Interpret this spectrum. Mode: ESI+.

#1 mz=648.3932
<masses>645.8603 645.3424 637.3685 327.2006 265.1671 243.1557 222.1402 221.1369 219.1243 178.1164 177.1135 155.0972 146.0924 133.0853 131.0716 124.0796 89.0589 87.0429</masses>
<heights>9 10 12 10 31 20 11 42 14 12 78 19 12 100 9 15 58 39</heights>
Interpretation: Best ion formula, uncertain: C32H58NO12+. This scan alone may not settle the call. Retention time: 212 s.
